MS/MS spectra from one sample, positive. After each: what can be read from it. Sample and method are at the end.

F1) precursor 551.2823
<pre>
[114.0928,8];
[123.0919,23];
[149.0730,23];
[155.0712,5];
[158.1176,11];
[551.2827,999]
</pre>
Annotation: Composition C24H48KO11+; not identified further. Another ion of the same compound would help confirm this. RT = 3.5 min

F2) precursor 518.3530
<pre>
[89.0602,416] = C4H9O2+;
[100.0760,144];
[103.0757,999] = C5H11O2+;
[104.0792,65];
[114.0915,62];
[123.0917,394];
[133.0859,252] = C6H13O3+;
[147.1015,418] = C7H15O3+;
[149.0729,179];
[155.0725,77];
[193.1000,73] = C15H13+;
[219.0761,485];
[220.0798,76];
[288.0284,84];
[297.1398,102];
[327.2010,115] = C14H31O8+;
[445.1969,79];
[501.2445,114]
</pre>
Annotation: Ion formula probably C23H52NO11+. (p = 0.76). RT = 3.5 min

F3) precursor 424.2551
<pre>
[85.0662,173] = C5H9O+;
[87.0446,409] = C4H7O2+;
[88.0772,119];
[89.0602,296] = C4H9O2+;
[101.0613,207] = C5H9O2+;
[103.0757,999] = C5H11O2+;
[111.0454,157] = C6H7O2+;
[114.0915,803];
[123.0917,262];
[129.0927,125] = C7H13O2+;
[133.0875,142] = C6H13O3+;
[147.1017,227] = C7H15O3+;
[149.0714,205];
[155.0703,310];
[158.1198,224];
[173.0813,267];
[215.1274,370] = C11H19O4+;
[217.1104,219]
</pre>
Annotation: Ion formula probably C19H38NO9+. The call may need more than this one scan. (p = 0.54). RT = 3.6 min

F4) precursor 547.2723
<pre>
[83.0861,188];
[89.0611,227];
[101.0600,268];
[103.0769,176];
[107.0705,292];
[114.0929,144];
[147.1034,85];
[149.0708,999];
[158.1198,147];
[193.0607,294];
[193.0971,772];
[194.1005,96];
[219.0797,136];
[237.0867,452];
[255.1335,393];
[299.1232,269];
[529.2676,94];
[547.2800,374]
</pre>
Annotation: Composition C24H44NaO12+; not identified further. Another ion of the same compound would help confirm this. RT = 3.6 min

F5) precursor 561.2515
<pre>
[87.0446,20] = C4H7O2+;
[89.0602,76] = C4H9O2+;
[103.0757,358] = C5H11O2+;
[104.0787,11];
[107.0707,12];
[123.0919,33];
[133.0859,50] = C6H13O3+;
[147.1015,169] = C7H15O3+;
[149.0707,40];
[177.1121,13];
[191.1279,10];
[193.0970,17];
[219.0762,121];
[297.1352,10];
[371.2280,19] = C16H35O9+;
[473.1985,10];
[545.2700,21];
[561.2514,999] = precursor
</pre>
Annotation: Likely formula C24H42O13 ([M+Na]+, ion C24H42NaO13+). Another ion of the same compound would help confirm this. (p = 0.86). RT = 3.6 min

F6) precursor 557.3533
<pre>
[85.0653,260] = C5H9O+;
[86.0687,18];
[87.0445,531] = C4H7O2+;
[88.0480,22];
[89.0601,307] = C4H9O2+;
[103.0757,999] = C5H11O2+;
[104.0790,51];
[117.0911,109] = C6H13O2+;
[129.0910,232] = C7H13O2+;
[131.0705,16];
[133.0859,145] = C6H13O3+;
[147.1014,233] = C7H15O3+;
[148.1048,19];
[155.0702,55];
[173.0821,24];
[173.1171,64] = C9H17O3+;
[177.1121,23];
[217.1071,56] = C10H17O5+
</pre>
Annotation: Tentatively C=CCOCCOCCOCCOCCOCCOCCOCCOCCOCCOCCOCCOC (C26H52O12, [M+H]+). (p = 0.61). RT = 3.6 min.
Structure candidates for C26H52O12 [M+H]+, most likely first: C=CCOCCOCCOCCOCCOCCOCCOCCOCCOCCOCCOCCOC 0.61; COCCOCCOCCOCCOCCOCCOCCOCCOCCOCCOC1CCCCO1 0.06; C=COCCCOCCOCCOCCOCCOCCOCCOCCOCCOCCOCCOC 0.03; none of these 0.30

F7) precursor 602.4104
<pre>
[85.0653,179] = C5H9O+;
[87.0445,375] = C4H7O2+;
[89.0601,248] = C4H9O2+;
[103.0757,845] = C5H11O2+;
[104.0803,37];
[107.0717,28];
[117.0911,84] = C6H13O2+;
[129.0910,298] = C7H13O2+;
[133.0859,160] = C6H13O3+;
[147.1014,327] = C7H15O3+;
[155.0706,48];
[173.0833,32];
[173.1170,155] = C9H17O3+;
[177.1147,49];
[217.1073,62] = C10H17O5+;
[219.0759,61];
[281.1166,26];
[602.4103,999] = precursor
</pre>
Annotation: Ion formula probably C28H60NO12+. (p = 0.60). RT = 3.6 min.
Structure candidates for C28H56O12 [M+NH4]+, most likely first: C=CCOCCOCCOCCOCCOCCOCCOCCOCCOCCOCCOCCOC(C)C 0.11; none of these 0.89

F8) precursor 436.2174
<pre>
[83.0496,100] = C5H7O+;
[89.0601,67] = C4H9O2+;
[101.0601,95] = C5H9O2+;
[103.0757,101] = C5H11O2+;
[111.0443,438] = C6H7O2+;
[129.0546,259] = C6H9O3+;
[147.0650,67] = C6H11O4+;
[155.0701,482];
[156.0735,69];
[173.0807,501];
[185.0807,641] = C9H13O4+;
[186.0840,73];
[217.1068,458] = C10H17O5+;
[218.1101,61];
[229.1065,85] = C11H17O5+;
[401.1802,999] = C19H29O9+ (loss of H2O + NH3);
[402.1837,266];
[419.1903,192] = C19H31O10+ (loss of NH3)
</pre>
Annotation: Likely formula C19H30O10 ([M+NH4]+, ion C19H34NO10+). (p = 0.87). RT = 3.6 min

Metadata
Sample origin: Homo sapiens
Instrument: Q Exactive
Preparation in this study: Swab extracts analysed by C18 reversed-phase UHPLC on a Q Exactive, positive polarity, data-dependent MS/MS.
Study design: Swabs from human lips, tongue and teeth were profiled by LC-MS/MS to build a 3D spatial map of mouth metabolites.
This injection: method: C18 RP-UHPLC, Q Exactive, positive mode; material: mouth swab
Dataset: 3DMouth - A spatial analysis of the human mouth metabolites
